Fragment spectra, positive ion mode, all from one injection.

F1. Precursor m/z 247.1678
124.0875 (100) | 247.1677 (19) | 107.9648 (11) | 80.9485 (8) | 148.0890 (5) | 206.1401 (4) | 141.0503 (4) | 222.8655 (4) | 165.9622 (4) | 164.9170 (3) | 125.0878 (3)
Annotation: Composition C12H19N6+; not identified further. A better scan would help confirm this. Confidence 0.96. Retention time: 12.7 min.
Annotated peaks: 124.0875 C6H10N3+ | 206.1401 C10H16N5+ (loss of C2H3N) | 247.1677 precursor

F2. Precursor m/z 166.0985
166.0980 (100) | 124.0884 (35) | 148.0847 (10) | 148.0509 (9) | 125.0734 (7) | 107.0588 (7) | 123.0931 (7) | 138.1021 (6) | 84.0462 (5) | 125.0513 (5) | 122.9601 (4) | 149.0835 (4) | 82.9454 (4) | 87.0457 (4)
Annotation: Best ion formula, uncertain: C8H12N3O+. A better scan would help confirm this. Retention time: 12.7 min.

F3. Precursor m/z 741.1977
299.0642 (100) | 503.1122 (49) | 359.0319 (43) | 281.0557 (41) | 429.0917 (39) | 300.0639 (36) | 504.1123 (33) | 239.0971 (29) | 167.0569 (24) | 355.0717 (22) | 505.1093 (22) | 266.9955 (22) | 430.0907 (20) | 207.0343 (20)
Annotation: Likely siloxane background ion. Confidence 0.95. Retention time: 12.7 min.

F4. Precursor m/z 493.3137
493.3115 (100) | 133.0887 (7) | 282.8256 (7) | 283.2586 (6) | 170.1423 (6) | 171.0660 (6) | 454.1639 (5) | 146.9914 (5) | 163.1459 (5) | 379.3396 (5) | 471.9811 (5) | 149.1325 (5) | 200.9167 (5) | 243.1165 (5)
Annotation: Low-mass fragments fit 149.1325 C11H17+. Retention time: 12.7 min.

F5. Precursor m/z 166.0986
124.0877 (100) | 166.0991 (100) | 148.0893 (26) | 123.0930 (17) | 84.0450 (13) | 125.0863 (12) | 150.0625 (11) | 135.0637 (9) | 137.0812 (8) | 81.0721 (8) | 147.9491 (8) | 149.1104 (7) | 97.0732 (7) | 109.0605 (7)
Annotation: Neutral losses: H2O to 148.0893, C2H2O to 124.0877, HNCO to 123.0930. Low-mass fragments fit 84.0450 C4H6NO+. Retention time: 12.7 min.

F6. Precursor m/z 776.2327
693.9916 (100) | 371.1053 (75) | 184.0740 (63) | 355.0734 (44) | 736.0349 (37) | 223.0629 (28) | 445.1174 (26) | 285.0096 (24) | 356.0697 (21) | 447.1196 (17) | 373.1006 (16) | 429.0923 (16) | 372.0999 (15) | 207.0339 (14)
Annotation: Likely siloxane background ion. A better scan would help confirm this. Confidence 0.93. Retention time: 12.7 min.

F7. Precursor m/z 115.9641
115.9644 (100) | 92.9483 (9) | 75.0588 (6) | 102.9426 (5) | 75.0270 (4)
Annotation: Likely inorganic or metal-containing ion. A better scan would help confirm this. Confidence 0.78. Retention time: 12.7 min.

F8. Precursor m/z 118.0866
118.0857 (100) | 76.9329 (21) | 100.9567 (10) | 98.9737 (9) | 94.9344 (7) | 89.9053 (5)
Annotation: Best ion formula, uncertain: C5H12NO2+. Retention time: 12.7 min.

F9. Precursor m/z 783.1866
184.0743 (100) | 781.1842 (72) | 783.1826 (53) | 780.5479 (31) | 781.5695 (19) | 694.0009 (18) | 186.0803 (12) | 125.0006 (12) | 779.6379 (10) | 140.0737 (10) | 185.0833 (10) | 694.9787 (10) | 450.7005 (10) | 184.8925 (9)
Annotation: Unassigned. Retention time: 12.7 min.

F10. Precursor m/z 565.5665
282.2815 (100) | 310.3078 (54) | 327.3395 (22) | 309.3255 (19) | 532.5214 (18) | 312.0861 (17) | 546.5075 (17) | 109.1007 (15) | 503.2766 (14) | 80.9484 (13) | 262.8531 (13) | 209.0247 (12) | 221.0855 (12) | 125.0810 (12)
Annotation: Low-mass fragments fit 109.1007 C8H13+. Retention time: 12.8 min.

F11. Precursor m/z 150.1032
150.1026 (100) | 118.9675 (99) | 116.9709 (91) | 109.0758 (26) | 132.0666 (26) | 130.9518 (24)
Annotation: Low-mass fragments fit 109.0758 C6H9N2+. Retention time: 12.8 min.

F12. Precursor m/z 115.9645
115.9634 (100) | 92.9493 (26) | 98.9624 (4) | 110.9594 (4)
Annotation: Likely inorganic or metal-containing ion. Confidence 0.80. Retention time: 12.8 min.

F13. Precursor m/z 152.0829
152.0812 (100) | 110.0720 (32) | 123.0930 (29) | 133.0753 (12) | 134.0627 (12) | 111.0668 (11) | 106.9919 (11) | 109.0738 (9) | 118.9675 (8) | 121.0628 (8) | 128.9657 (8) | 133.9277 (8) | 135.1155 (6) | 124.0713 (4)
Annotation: Neutral losses: C2H2O to 110.0720. Retention time: 12.8 min.

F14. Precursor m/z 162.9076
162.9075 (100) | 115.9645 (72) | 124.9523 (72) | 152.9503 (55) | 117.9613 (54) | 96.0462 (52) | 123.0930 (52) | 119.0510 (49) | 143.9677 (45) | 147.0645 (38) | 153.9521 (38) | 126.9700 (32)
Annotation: Likely inorganic or metal-containing ion. Confidence 0.65. Retention time: 12.8 min.

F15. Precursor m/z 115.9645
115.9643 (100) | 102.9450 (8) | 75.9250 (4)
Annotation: Likely inorganic or metal-containing ion. A better scan would help confirm this. Confidence 0.77. Retention time: 12.8 min.

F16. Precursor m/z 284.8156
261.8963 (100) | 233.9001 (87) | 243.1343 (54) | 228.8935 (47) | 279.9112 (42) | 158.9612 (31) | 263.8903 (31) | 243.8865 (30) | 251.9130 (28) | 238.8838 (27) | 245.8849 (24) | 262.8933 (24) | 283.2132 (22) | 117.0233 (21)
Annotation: Likely inorganic or metal-containing ion. Confidence 0.65. Retention time: 12.8 min.

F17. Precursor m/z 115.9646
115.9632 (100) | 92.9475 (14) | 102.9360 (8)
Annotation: Likely inorganic or metal-containing ion. A better scan would help confirm this. Confidence 0.78. Retention time: 12.8 min.

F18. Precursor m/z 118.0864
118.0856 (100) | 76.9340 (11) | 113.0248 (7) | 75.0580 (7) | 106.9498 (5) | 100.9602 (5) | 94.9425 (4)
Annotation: Best ion formula, uncertain: C5H12NO2+. Retention time: 12.8 min.

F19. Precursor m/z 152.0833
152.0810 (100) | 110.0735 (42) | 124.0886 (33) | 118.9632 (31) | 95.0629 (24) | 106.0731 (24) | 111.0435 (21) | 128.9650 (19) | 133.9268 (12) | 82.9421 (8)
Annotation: Neutral losses: CO to 124.0886, C2H2O to 110.0735. Retention time: 12.9 min.

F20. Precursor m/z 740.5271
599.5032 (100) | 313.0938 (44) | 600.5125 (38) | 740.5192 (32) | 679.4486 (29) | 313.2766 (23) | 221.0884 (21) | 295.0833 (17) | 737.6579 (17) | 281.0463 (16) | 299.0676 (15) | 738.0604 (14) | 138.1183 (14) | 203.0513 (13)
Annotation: Composition C41H75NO8P+; not identified further. A better scan would help confirm this. Retention time: 12.9 min.

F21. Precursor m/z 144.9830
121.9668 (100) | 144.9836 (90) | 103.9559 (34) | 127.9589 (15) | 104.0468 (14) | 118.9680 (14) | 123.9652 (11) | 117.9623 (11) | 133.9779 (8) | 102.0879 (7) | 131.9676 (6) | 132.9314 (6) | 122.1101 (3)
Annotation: Likely inorganic or metal-containing ion. Confidence 0.80. Retention time: 13.0 min.

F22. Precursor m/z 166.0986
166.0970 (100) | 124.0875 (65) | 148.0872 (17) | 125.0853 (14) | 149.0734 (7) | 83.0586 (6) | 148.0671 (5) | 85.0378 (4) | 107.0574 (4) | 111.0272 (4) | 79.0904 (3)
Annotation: Neutral losses: NH3 to 149.0734, C2H2O to 124.0875. Low-mass fragments fit 148.0872 C8H10N3+. Retention time: 13.0 min.

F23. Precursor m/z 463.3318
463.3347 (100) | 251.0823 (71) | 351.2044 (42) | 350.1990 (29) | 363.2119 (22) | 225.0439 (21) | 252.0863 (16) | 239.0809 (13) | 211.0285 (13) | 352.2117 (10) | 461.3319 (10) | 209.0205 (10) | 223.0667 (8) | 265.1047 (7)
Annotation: Best ion formula, uncertain: C30H43N2O2+. Retention time: 13.0 min.

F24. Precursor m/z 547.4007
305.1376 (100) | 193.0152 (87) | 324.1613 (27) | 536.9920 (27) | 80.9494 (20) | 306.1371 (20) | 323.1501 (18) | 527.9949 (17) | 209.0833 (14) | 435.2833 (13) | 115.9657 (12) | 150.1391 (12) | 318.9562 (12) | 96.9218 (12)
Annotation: Best ion formula, uncertain: C33H55O6+. Much of the strong signal is not assigned to this ion. Retention time: 13.0 min.

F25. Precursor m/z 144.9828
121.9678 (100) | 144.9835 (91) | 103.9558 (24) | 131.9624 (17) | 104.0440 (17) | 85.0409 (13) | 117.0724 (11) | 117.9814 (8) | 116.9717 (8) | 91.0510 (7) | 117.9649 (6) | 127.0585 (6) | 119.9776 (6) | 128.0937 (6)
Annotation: Likely inorganic or metal-containing ion. Confidence 0.80. Retention time: 13.1 min.

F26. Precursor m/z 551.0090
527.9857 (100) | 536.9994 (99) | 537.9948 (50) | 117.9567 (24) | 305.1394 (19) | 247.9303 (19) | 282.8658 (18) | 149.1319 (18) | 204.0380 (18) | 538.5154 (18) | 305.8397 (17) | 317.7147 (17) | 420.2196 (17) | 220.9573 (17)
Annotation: Unassigned. Retention time: 13.1 min.

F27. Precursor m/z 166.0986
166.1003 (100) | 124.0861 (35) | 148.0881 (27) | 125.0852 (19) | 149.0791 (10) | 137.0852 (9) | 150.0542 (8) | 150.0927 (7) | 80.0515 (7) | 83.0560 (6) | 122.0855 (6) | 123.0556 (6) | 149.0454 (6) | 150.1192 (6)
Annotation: Neutral losses: H2O to 148.0881. Retention time: 13.1 min.

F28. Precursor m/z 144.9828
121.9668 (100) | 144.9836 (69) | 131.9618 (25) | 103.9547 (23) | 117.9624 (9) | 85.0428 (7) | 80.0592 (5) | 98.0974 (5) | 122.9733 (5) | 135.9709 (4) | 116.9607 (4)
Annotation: Likely inorganic or metal-containing ion. Confidence 0.80. Retention time: 13.2 min.

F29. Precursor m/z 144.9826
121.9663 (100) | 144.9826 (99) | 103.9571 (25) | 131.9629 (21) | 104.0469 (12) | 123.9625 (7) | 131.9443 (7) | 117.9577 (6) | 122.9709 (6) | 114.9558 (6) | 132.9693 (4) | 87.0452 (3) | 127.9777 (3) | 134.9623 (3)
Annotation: Likely inorganic or metal-containing ion. Confidence 0.80. Retention time: 13.2 min.

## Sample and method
Mass spectrometer: maXis 4G
Sample: run type: blank
Study: Nobel twin study blood plasma
Repository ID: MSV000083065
